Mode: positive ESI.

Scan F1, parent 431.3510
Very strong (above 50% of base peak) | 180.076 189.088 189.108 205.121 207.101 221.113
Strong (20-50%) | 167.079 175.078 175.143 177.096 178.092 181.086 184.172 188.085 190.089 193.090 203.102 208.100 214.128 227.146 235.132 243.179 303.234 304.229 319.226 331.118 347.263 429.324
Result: Ion formula probably C28H47O3+. Observed at 10.1 min.

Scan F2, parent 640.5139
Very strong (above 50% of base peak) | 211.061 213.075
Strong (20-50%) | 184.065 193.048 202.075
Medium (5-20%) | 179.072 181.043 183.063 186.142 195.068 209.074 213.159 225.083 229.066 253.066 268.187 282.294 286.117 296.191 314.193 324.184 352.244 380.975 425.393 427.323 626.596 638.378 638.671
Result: Ion formula probably C37H70NO7+. This scan alone may not settle the call. Observed at 10.3 min.

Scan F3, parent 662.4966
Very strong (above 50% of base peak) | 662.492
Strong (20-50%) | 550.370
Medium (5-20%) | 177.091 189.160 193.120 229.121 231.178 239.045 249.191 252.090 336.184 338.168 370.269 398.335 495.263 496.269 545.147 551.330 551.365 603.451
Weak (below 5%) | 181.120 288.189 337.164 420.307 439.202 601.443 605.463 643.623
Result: Ion formula probably C37H69NNaO7+. Another ion of the same compound would help confirm this. Estimated probability 0.83. Observed at 10.3 min.
Peaks:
  177.091 C11H13O2+
  181.120 C9H18NaO2+
  193.120 C10H18NaO2+
  229.121 C15H17O2+
  337.164 C18H25O6+
  420.307 C23H43NNaO4+
  550.370 C29H53NNaO7+
  601.443 C35H62NaO6+
  662.492 C37H69NNaO7+ (precursor)

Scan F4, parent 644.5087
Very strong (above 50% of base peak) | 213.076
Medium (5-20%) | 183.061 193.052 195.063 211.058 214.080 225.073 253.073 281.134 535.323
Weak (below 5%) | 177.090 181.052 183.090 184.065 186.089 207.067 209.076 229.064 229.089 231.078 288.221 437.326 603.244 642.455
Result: Ion formula probably C36H70NO8+. This scan alone may not settle the call. Estimated probability 0.69. Observed at 10.3 min.
Peaks:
  213.076 C10H13O5+

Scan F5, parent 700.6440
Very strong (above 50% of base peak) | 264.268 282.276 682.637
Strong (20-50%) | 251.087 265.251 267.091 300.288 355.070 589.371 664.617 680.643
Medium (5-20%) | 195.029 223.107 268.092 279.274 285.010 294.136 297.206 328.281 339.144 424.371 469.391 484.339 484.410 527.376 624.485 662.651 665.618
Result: Ion formula probably C42H86NO6+. Observed at 10.0 min.

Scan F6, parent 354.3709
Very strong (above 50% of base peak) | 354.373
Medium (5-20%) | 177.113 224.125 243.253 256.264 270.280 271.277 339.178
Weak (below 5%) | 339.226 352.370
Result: Ion formula probably C23H48NO+. This scan alone may not settle the call. Observed at 10.1 min.

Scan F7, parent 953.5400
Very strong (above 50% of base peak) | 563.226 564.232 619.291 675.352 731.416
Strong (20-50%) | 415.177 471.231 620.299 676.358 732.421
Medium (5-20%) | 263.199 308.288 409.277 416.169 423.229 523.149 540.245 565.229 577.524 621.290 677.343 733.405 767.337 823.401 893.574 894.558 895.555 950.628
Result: Ion formula probably C56H74N4NaO8+. Another ion of the same compound would help confirm this. Estimated probability 0.62. Observed at 10.1 min.
Peaks:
  409.277 C19H38N4NaO4+
  540.245 C30H35N3NaO5+
  823.401 C48H56N4NaO7+

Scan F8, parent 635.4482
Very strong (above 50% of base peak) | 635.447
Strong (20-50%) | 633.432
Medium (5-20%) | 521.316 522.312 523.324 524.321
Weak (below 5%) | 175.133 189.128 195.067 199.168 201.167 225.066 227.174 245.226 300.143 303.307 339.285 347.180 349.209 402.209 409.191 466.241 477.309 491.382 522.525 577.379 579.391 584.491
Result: Ion formula probably C35H64NaO8+. Another ion of the same compound would help confirm this. Observed at 10.1 min.

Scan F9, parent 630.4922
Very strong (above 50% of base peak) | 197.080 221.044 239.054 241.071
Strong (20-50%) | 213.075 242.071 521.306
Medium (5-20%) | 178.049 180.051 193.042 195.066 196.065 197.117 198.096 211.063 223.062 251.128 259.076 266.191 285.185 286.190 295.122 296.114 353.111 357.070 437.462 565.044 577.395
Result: Ion formula probably C35H68NO8+. Estimated probability 0.58. Observed at 10.2 min.
Peaks:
  178.049 C9H8NO3+
  197.080 C10H13O4+
  197.117 C11H17O3+
  213.075 C10H13O5+
  221.044 C11H9O5+
  239.054 C11H11O6+
  241.071 C11H13O6+
  251.128 C14H19O4+
  266.191 C19H24N+
  285.185 C19H25O2+

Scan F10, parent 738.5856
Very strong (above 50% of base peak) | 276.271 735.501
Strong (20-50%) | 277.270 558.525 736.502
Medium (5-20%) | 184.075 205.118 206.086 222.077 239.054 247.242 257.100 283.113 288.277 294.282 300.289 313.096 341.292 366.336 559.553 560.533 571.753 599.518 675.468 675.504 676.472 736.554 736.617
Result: Ion formula probably C43H80NO8+. Observed at 10.2 min.

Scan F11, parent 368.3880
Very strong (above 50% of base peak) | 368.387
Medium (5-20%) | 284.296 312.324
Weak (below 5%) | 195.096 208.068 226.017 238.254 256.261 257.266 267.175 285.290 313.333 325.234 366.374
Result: Ion formula C24H50NO+; adduct and structure open. This scan alone may not settle the call. Observed at 10.2 min.

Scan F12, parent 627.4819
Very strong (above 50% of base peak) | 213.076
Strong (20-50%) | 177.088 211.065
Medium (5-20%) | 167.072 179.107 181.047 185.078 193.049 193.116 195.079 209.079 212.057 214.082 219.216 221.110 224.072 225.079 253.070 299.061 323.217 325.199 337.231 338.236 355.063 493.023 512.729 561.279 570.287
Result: Ion formula probably C36H67O8+. Another ion of the same compound would help confirm this. Estimated probability 0.64. Observed at 10.3 min.
Peaks:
  179.107 C11H15O2+
  193.049 C10H9O4+
  213.076 C10H13O5+
  253.070 C12H13O6+

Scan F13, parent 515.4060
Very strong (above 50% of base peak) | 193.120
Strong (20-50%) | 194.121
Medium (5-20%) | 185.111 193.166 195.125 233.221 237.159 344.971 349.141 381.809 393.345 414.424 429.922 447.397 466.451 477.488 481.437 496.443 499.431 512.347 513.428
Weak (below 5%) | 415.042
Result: Ion formula probably C31H56NaO4+. Another ion of the same compound would help confirm this. Observed at 10.0 min.

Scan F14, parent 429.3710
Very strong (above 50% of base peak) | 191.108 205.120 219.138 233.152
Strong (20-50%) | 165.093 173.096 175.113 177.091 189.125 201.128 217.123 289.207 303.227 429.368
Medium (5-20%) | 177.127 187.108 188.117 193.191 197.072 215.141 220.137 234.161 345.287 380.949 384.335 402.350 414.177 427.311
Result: Ion formula C29H49O2+; adduct and structure open. This scan alone may not settle the call. Observed at 10.0 min.

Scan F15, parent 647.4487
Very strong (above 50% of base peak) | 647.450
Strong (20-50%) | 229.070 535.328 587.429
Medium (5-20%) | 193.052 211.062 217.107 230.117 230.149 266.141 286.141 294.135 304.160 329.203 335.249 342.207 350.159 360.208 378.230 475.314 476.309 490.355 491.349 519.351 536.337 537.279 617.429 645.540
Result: Ion formula probably C36H64NaO8+. This scan alone may not settle the call. Observed at 10.3 min.

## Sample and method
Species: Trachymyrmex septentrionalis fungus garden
Instrument: maXis
Material: fungus garden
Extract: dichloromethane/methanol
Method: C18 reversed phase, ESI, maXis Q-TOF
Title: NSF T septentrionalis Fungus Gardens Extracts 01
